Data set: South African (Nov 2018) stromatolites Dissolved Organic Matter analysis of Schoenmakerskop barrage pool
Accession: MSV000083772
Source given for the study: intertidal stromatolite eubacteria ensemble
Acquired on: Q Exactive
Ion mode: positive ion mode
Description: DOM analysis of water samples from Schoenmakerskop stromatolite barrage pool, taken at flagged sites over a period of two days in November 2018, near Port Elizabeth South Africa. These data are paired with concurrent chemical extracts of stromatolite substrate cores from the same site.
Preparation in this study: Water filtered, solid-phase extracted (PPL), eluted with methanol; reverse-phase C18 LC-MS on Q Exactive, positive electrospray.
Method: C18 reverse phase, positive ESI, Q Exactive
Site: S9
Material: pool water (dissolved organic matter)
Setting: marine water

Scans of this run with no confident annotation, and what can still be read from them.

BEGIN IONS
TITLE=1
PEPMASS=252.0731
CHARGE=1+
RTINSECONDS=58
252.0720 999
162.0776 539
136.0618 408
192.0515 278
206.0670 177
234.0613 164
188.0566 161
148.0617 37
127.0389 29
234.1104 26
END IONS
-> Likely 2-(9H-purin-6-ylamino)butanedioic acid, O=C(O)CC(Nc1ncnc2[nH]cnc12)C(=O)O (C9H9N5O4, [M+H]+). Likely class: Carboxylic acids and derivatives.
Peak formulas, by exact mass: m/z 252.0720 C9H10N5O4+ precursor; m/z 234.0613 C9H8N5O3+ (H2O lost); m/z 206.0670 C8H8N5O2+ (CH2O2 lost); m/z 192.0515 C7H6N5O2+ (piece *C(Nc1ncnc2[nH]cnc12)C(=O)O); m/z 188.0566 C8H6N5O+ (CH2O2 + H2O lost); m/z 162.0776 C7H8N5+ (C2H2O4 lost); m/z 148.0617 C6H6N5+ (C3H4O4 lost); m/z 136.0618 C5H6N5+ protonated adenine; m/z 127.0389 C6H7O3+ (C3H3N5O lost)
Structure candidates for C9H9N5O4 [M+H]+, most likely first: 2-(9H-purin-6-ylamino)butanedioic acid, O=C(O)CC(Nc1ncnc2[nH]cnc12)C(=O)O (0.72); not listed (0.28)

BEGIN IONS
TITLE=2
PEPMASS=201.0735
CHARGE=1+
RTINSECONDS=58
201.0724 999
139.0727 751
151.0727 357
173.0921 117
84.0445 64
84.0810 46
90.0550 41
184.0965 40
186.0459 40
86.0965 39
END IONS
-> Ion C7H14NaO5+, likely [M+Na]+ of C7H14O5; structure open.
Peak formulas, by exact mass: m/z 201.0724 C7H14NaO5+ precursor; m/z 139.0727 C6H12NaO2+ (CH2O3 lost)

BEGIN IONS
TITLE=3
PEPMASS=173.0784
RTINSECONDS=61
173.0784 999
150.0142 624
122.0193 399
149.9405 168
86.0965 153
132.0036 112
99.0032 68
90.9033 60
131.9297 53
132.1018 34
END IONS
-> Not annotated.

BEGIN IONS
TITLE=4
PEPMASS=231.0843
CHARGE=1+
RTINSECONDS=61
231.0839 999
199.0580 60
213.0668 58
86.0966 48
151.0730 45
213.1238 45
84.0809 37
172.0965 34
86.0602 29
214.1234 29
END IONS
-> Precursor loses CH4O to 199.0580. Low-mass fragments fit 86.0602 C4H8NO+, 84.0809 C5H10N+. Commonly read as 84.0809 (lysine or pipecolate immonium), though other structures fit.

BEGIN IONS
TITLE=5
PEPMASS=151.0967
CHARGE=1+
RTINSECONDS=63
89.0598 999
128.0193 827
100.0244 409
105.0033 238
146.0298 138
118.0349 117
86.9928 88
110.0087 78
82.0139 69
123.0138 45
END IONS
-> Likely Triethylene glycol, OCCOCCOCCO (C6H14O4, [M+H]+). Some main peaks are unassigned, so the spectrum may be mixed.

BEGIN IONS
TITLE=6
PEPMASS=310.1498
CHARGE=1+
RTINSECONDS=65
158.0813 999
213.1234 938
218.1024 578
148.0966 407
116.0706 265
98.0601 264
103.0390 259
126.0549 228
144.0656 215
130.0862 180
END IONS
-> Ion C12H24NO8+, likely [M+H]+ of C12H23NO8; structure open. A better scan would help confirm this.
Peak formulas, by exact mass: m/z 218.1024 C9H16NO5+ (C3H8O3 lost); m/z 158.0813 C7H12NO3+ (C5H12O5 lost); m/z 148.0966 C6H14NO3+ (C6H10O5 lost); m/z 144.0656 C6H10NO3+ (C6H14O5 lost); m/z 130.0862 C6H12NO2+ (C6H12O6 lost); m/z 126.0549 C6H8NO2+ (C6H16O6 lost); m/z 116.0706 C5H10NO2+ (C7H14O6 lost); m/z 103.0390 C4H7O3+; m/z 98.0601 C5H8NO+

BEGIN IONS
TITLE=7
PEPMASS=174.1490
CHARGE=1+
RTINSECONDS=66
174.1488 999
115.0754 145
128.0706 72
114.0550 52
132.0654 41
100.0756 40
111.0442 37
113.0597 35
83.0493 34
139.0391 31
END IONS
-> Composition C9H20NO2+; not identified further.

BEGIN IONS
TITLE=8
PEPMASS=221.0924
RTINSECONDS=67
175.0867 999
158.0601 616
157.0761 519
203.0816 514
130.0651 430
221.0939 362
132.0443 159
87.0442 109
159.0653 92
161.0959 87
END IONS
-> [M+H]+ of C11H12N2O3; best candidate, uncertain: Oxindolylalanine, NC(CC1C(=O)Nc2ccccc21)C(=O)O.
Peak formulas, by exact mass: m/z 221.0939 C11H13N2O3+ precursor; m/z 203.0816 C11H11N2O2+ (H2O lost); m/z 175.0867 C10H11N2O+ (CH2O2 lost); m/z 158.0601 C10H8NO+ (CH5NO2 lost); m/z 157.0761 C10H9N2+ (CH2O2 + H2O lost); m/z 132.0443 C8H6NO+ (C3H7NO2 lost); m/z 130.0651 C9H8N+ (C2H5NO3 lost); m/z 87.0442 C4H7O2+ (C7H6N2O lost)
Structure candidates for C11H12N2O3 [M+H]+, most likely first: Oxindolylalanine, NC(CC1C(=O)Nc2ccccc21)C(=O)O (0.60); O=C(O)C1CC2c3ccccc3NOC2N1 (0.04); 2-(3-amino-2-oxo-3,4-dihydro-1H-quinolin-4-yl)acetic acid, NC1C(=O)Nc2ccccc2C1CC(=O)O (0.04); O=C(O)C1CC2(O)c3ccccc3NC2N1 (0.03); not listed (0.29)

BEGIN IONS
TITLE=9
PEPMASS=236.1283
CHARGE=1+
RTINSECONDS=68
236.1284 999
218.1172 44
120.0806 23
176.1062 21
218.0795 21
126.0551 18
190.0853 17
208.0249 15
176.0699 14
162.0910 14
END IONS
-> Ion C13H18NO3+, likely [M+H]+ of C13H17NO3; structure open.
Peak formulas, by exact mass: m/z 236.1284 C13H18NO3+ precursor; m/z 218.1172 C13H16NO2+ (H2O lost); m/z 176.1062 C11H14NO+ (C2H4O2 lost); m/z 176.0699 C10H10NO2+ (C3H8O lost); m/z 162.0910 C10H12NO+ (C3H6O2 lost); m/z 126.0551 C6H8NO2+ (C7H10O lost); m/z 120.0806 C8H10N+ (C5H8O3 lost)

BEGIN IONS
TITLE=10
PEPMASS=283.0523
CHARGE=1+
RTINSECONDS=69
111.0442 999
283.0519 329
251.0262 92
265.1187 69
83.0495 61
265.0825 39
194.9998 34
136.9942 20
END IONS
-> Ranked ion formulas (unconfirmed): C17H12ClO2+ (47% of fragment height). Assuming C17H12ClO2+: main product ions: 251.0262 C16H8ClO+, 111.0442 C6H7O2+, 83.0495 C5H7O+.

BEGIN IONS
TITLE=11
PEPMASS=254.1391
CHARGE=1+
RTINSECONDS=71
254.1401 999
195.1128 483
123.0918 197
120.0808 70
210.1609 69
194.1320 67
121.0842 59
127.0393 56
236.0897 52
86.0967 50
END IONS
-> Tentative composition C13H20NO4+.

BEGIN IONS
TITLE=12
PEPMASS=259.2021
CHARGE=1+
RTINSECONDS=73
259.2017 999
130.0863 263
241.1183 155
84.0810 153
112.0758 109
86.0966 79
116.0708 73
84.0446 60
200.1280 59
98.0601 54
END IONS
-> Tentative composition C13H27N2O3+.
Peak formulas, by exact mass: m/z 259.2017 C13H27N2O3+ precursor; m/z 200.1280 C10H18NO3+ (C3H9N lost); m/z 130.0863 C6H12NO2+ (C7H15NO lost); m/z 116.0708 C5H10NO2+ (C8H17NO lost); m/z 112.0758 C6H10NO+ (C7H17NO2 lost); m/z 98.0601 C5H8NO+ (C8H19NO2 lost); m/z 86.0966 C5H12N+ (C8H15NO3 lost); m/z 84.0810 C5H10N+ (C8H17NO3 lost); m/z 84.0446 C4H6NO+ (C9H21NO2 lost)

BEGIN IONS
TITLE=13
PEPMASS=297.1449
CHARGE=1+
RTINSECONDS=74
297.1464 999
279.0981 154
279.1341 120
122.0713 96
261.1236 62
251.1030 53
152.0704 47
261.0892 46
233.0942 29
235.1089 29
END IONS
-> Precursor loses H2O to 279.1341, 2 H2O to 261.1236, C2H6O to 251.1030. Low-mass fragments fit 152.0704 C8H10NO2+, 122.0713 C6H8N3+.

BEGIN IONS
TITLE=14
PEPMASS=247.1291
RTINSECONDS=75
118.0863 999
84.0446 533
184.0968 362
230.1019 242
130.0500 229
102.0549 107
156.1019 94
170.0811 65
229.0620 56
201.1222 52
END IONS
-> [M+H]+ of C10H18N2O5; best candidate, uncertain: gamma-glutamylvaline, CC(C)C(NC(=O)CCC(N)C(=O)O)C(=O)O. Likely class: Carboxylic acids and derivatives.
Peak formulas, by exact mass: m/z 230.1019 C10H16NO5+ (NH3 lost); m/z 184.0968 C9H14NO3+ (CH5NO2 lost); m/z 170.0811 C8H12NO3+ (C2H7NO2 lost); m/z 156.1019 C8H14NO2+ (C2H5NO3 lost); m/z 130.0500 C5H8NO3+ (C5H11NO2 lost); m/z 118.0863 C5H12NO2+ (C5H7NO3 lost); m/z 102.0549 C4H8NO2+ (C6H11NO3 lost); m/z 84.0446 C4H6NO+ (C6H13NO4 lost)
Structure candidates for C10H18N2O5 [M+H]+, most likely first: gamma-glutamylvaline, CC(C)C(NC(=O)CCC(N)C(=O)O)C(=O)O (0.70); 2-amino-5-[[(1S)-1-carboxybutyl]amino]-5-oxopentanoic acid, CCCC(NC(=O)CCC(N)C(=O)O)C(=O)O (0.08); not listed (0.22)

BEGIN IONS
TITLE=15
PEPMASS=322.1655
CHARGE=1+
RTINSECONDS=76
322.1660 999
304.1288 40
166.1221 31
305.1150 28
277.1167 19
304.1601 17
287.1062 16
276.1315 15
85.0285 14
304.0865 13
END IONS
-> Low-mass fragments fit 166.1221 C10H16NO+, 85.0285 C4H5O2+.

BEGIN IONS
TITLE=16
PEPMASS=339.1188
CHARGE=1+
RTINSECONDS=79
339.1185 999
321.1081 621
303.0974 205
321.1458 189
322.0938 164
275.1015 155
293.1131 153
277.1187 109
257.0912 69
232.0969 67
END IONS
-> Ion C15H19N2O7+, likely [M+H]+ of C15H18N2O7; structure open.
Peak formulas, by exact mass: m/z 339.1185 C15H19N2O7+ precursor; m/z 321.1081 C15H17N2O6+ (H2O lost); m/z 303.0974 C15H15N2O5+ (2 H2O lost); m/z 293.1131 C14H17N2O5+ (CH2O2 lost); m/z 277.1187 C14H17N2O4+ (CH2O3 lost); m/z 257.0912 C14H13N2O3+ (CH6O4 lost); m/z 232.0969 C13H14NO3+ (C2H5NO4 lost)

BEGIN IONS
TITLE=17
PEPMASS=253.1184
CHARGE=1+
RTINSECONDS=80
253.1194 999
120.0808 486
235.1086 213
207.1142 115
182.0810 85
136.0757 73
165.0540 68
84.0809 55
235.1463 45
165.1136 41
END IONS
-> Ion C12H17N2O4+, likely [M+H]+ of C12H16N2O4; structure open.
Peak formulas, by exact mass: m/z 253.1194 C12H17N2O4+ precursor; m/z 235.1086 C12H15N2O3+ (H2O lost); m/z 182.0810 C9H12NO3+ (C3H5NO lost); m/z 165.0540 C9H9O3+ (C3H8N2O lost); m/z 136.0757 C8H10NO+ (C4H7NO3 lost); m/z 120.0808 C8H10N+ (C4H7NO4 lost); m/z 84.0809 C5H10N+ (C7H7NO4 lost)
Structure candidates for C12H16N2O4 [M+H]+, most likely first: H-Beta-Ala-Tyr-OH, NCCC(=O)NC(Cc1ccc(O)cc1)C(=O)O (0.06); CC(N)C(=O)NC(Cc1ccc(O)cc1)C(=O)O (0.06); H-Phe-Ser-OH, NC(Cc1ccccc1)C(=O)NC(CO)C(=O)O (0.04); not listed (0.84)

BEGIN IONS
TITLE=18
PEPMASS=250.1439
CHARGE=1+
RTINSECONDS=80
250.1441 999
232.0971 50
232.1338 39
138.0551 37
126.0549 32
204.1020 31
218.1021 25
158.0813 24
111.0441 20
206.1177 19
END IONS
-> Composition C14H20NO3+; not identified further.
Peak formulas, by exact mass: m/z 250.1441 C14H20NO3+ precursor; m/z 232.1338 C14H18NO2+ (H2O lost); m/z 206.1177 C12H16NO2+ (C2H4O lost); m/z 204.1020 C12H14NO2+ (C2H6O lost); m/z 158.0813 C7H12NO3+ (C7H8 lost); m/z 138.0551 C7H8NO2+ (C7H12O lost); m/z 126.0549 C6H8NO2+ (C8H12O lost); m/z 111.0441 C6H7O2+ (C8H13NO lost)

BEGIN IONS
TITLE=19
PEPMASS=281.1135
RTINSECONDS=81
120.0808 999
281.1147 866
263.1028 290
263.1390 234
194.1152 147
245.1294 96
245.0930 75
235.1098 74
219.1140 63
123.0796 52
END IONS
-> Ion C13H17N2O5+, likely [M+H]+ of C13H16N2O5; structure open.
Peak formulas, by exact mass: m/z 281.1147 C13H17N2O5+ precursor; m/z 263.1028 C13H15N2O4+ (H2O lost); m/z 245.0930 C13H13N2O3+ (2 H2O lost); m/z 123.0796 C8H11O+ (C5H6N2O4 lost); m/z 120.0808 C8H10N+ (C5H7NO5 lost)

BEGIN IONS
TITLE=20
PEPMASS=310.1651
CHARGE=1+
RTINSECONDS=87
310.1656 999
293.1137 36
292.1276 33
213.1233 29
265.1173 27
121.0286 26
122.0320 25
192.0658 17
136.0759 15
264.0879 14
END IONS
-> Composition C16H24NO5+; not identified further. This ion alone may not settle the call.

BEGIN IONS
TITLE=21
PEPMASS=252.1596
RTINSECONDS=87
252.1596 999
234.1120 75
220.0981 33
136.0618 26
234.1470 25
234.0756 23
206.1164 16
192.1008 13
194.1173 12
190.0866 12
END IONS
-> Tentative composition C14H22NO3+.

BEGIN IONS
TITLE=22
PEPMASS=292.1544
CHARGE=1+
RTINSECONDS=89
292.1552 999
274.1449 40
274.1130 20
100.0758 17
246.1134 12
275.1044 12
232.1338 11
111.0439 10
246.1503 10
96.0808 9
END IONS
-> Ion C16H22NO4+, likely [M+H]+ of C16H21NO4; structure open.
Peak formulas, by exact mass: m/z 292.1552 C16H22NO4+ precursor; m/z 246.1134 C14H16NO3+ (C2H6O lost); m/z 232.1338 C14H18NO2+ (C2H4O2 lost); m/z 111.0439 C6H7O2+ (C10H15NO2 lost); m/z 100.0758 C5H10NO+ (C11H12O3 lost); m/z 96.0808 C6H10N+ (C10H12O4 lost)
Structure candidates for C16H21NO4 [M+H]+, most likely first: O=C1CC2CC3C(=O)C4(O)N5CCCC13C4(C2)C(O)CC5 (0.07); O=C1C=C2C(O)(CCCN3CCC4=CCC(O)CC423)CO1 (0.04); not listed (0.89)

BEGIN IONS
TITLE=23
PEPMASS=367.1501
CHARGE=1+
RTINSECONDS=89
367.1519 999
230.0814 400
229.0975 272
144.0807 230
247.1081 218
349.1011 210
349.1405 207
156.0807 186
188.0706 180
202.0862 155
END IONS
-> Ranked ion formulas (unconfirmed): C17H23N2O7+ (81% of fragment height). If right, neutral C17H22N2O7, [M+H]+. Assuming C17H23N2O7+: fragments: 349.1405 C17H21N2O6+, 247.1081 C13H15N2O3+, 230.0814 C13H12NO3+, 229.0975 C13H13N2O2+, 202.0862 C12H12NO2+, 188.0706 C11H10NO2+, 156.0807 C11H10N+, 144.0807 C10H10N+.

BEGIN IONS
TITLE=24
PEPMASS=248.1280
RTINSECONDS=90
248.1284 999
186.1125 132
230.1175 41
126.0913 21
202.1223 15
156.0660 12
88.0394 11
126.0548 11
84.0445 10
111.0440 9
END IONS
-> Composition C14H18NO3+; not identified further.

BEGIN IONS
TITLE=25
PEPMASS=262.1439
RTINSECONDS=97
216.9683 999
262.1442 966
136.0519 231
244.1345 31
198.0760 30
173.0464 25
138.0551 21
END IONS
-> Composition C15H20NO3+; not identified further. A better scan would help confirm this.

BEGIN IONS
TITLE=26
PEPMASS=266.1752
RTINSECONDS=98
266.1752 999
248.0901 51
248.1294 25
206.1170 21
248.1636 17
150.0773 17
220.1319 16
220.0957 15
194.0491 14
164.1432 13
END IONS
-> Tentative composition C15H24NO3+.

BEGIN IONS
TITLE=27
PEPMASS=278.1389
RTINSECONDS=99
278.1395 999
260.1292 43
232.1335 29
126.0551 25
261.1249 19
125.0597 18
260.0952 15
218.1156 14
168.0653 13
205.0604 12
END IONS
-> Composition C15H20NO4+; not identified further.
Peak formulas, by exact mass: m/z 278.1395 C15H20NO4+ precursor; m/z 232.1335 C14H18NO2+ (CH2O2 lost); m/z 168.0653 C8H10NO3+ (C7H10O lost); m/z 126.0551 C6H8NO2+ (C9H12O2 lost); m/z 125.0597 C7H9O2+ (C8H11NO2 lost)

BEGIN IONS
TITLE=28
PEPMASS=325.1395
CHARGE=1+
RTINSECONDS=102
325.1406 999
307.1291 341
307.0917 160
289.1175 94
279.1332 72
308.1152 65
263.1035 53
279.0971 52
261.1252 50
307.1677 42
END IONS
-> Ion C15H21N2O6+, likely [M+H]+ of C15H20N2O6; structure open.
Peak formulas, by exact mass: m/z 325.1406 C15H21N2O6+ precursor; m/z 307.1291 C15H19N2O5+ (H2O lost); m/z 289.1175 C15H17N2O4+ (2 H2O lost); m/z 279.1332 C14H19N2O4+ (CH2O2 lost); m/z 279.0971 C13H15N2O5+ (C2H6O lost); m/z 263.1035 C13H15N2O4+ (C2H6O2 lost)

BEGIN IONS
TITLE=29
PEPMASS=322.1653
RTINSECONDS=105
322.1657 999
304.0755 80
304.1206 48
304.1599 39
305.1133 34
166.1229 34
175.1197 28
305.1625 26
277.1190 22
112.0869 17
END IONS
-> Tentative composition C17H24NO5+.
Peak formulas, by exact mass: m/z 322.1657 C17H24NO5+ precursor; m/z 305.1625 C17H23NO4+•; m/z 166.1229 C10H16NO+ (C7H8O4 lost)

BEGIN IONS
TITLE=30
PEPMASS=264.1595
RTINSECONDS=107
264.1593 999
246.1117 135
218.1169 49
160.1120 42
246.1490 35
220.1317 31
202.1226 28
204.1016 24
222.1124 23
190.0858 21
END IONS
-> Tentative composition C15H22NO3+. A better scan would help confirm this.
Peak formulas, by exact mass: m/z 264.1593 C15H22NO3+ precursor; m/z 246.1490 C15H20NO2+ (H2O lost); m/z 222.1124 C12H16NO3+ (C3H6 lost); m/z 218.1169 C13H16NO2+ (C2H6O lost); m/z 204.1016 C12H14NO2+ (C3H8O lost); m/z 202.1226 C13H16NO+ (C2H6O2 lost); m/z 190.0858 C11H12NO2+ (C4H10O lost); m/z 160.1120 C11H14N+ (C4H8O3 lost)
